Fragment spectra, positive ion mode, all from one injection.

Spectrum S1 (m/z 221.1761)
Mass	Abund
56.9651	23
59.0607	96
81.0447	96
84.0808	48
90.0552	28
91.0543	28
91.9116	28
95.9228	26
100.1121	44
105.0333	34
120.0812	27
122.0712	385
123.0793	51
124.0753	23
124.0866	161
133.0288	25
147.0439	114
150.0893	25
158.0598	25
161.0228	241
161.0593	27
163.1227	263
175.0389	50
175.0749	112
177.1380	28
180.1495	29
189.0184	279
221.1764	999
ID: By mass alone: 163.1227 C10H15N2+, 124.0866 C6H10N3+, 122.0712 C6H8N3+, 120.0812 C8H10N+, 100.1121 C6H14N+, 84.0808 C5H10N+, 81.0447 C4H5N2+, 59.0607 C2H7N2+. RT = 1.8 min

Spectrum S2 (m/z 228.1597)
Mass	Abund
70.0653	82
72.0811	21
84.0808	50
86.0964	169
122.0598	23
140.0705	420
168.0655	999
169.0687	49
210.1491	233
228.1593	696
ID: Tentative composition C12H22NO3+. RT = 1.8 min

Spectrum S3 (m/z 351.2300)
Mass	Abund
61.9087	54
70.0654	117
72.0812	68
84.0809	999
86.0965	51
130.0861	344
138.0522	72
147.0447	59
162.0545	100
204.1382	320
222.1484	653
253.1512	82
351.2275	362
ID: By mass alone: 130.0861 C6H12NO2+, 86.0965 C5H12N+, 84.0809 C5H10N+, 72.0812 C4H10N+, 70.0654 C4H8N+. Commonly read as 84.0809 (lysine or pipecolate immonium), though other structures fit. RT = 1.9 min

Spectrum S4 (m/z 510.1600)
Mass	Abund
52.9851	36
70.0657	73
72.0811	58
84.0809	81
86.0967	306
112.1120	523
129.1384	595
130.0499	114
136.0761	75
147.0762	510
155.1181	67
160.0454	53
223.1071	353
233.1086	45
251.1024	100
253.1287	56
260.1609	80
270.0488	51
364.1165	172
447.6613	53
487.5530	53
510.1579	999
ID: By mass alone: 155.1181 C8H15N2O+, 147.0762 C5H11N2O3+, 136.0761 C8H10NO+, 130.0499 C5H8NO3+, 129.1384 C7H17N2+, 112.1120 C7H14N+, 86.0967 C5H12N+, 84.0809 C5H10N+, 72.0811 C4H10N+, 70.0657 C4H8N+. Commonly read as 86.0967 (leucine or isoleucine immonium), though other structures fit. RT = 1.9 min

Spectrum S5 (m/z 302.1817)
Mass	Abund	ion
70.0653	54	C4H8N+
72.0560	36
72.0812	37
84.0809	139	C5H10N+
86.0965	93	C5H12N+
100.0505	999	C3H6N3O+
126.0665	46	C5H8N3O+ loss of C7H16N2O3
128.0708	45	C6H10NO2+ loss of C6H14N4O2
130.0863	36
132.1016	88	C6H14NO2+ loss of C6H10N4O2
154.0610	113	C6H8N3O2+ loss of C6H16N2O2
158.1182	36
175.1190	31
198.1857	30
203.1396	44	C9H19N2O3+ loss of C3H5N3O
243.1696	105
302.1833	97	C12H24N5O4+ (precursor)
ID: Tentative composition C12H24N5O4+. RT = 1.9 min

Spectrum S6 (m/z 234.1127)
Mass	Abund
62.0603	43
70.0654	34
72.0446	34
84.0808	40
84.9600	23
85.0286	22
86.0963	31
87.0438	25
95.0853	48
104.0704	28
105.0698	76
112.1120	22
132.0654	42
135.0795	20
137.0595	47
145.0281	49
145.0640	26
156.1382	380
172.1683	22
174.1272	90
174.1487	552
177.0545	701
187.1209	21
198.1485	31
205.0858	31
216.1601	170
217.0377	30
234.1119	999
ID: Composition C13H16NO3+; not identified further. This scan alone may not settle the call. RT = 1.9 min

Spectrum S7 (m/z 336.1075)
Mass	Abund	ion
57.0703	206	C4H9+
70.0653	173	C4H8N+
72.0811	89	C4H10N+
84.0807	176	C5H10N+
85.0649	64	C5H9O+
120.0807	235	C8H10N+
136.0759	70	C8H10NO+
146.0597	296	C9H8NO+ loss of C7H10O6
158.0446	83	C6H8NO4+ loss of C10H10O3
159.1013	70
162.0548	92	C9H8NO2+ loss of C7H10O5
164.0699	51	C9H10NO2+ loss of C7H8O5
186.0919	52	C12H12NO+ loss of C4H6O6
214.0854	77	C13H12NO2+ loss of C3H6O5
219.1486	53
229.0974	52
232.0963	70	C13H14NO3+ loss of C3H4O4
242.0815	60	C14H12NO3+ loss of C2H6O4
246.0751	94	C13H12NO4+ loss of C3H6O3
252.1579	64
260.0907	197	C14H14NO4+ loss of C2H4O3
271.1061	66
282.1696	57
290.1017	999	C15H16NO5+ loss of CH2O2
300.1797	181
313.0207	80
318.0966	65	C16H16NO6+ loss of H2O
318.1912	396
ID: Tentative composition C16H18NO7+. RT = 1.9 min

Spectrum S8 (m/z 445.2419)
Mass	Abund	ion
70.0654	103	C4H8N+
72.0809	80	C4H10N+
84.0809	119	C5H10N+
86.0963	263	C5H12N+
129.1026	71	C6H13N2O+
138.0525	68	C5H9NNaO2+
170.0266	122
251.1361	198	C11H20N2NaO3+ loss of C10H14N2O2
348.1885	302	C16H27N3NaO4+ loss of C5H7NO
445.2433	999	C21H34N4NaO5+ (precursor)
ID: Tentative composition C21H34N4NaO5+. RT = 1.9 min

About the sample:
Source given for the study: C57BL/6N
Instrument: Q Exactive
Sample metadata: extract: methanol-water (1:1); time: pre sleep deprivation; method: C18 reverse phase, positive mode, Q Exactive; latitude and longitude as deposited: 42.06 N, 87.67 W; material: control food
Project: ONR Primary - Stool
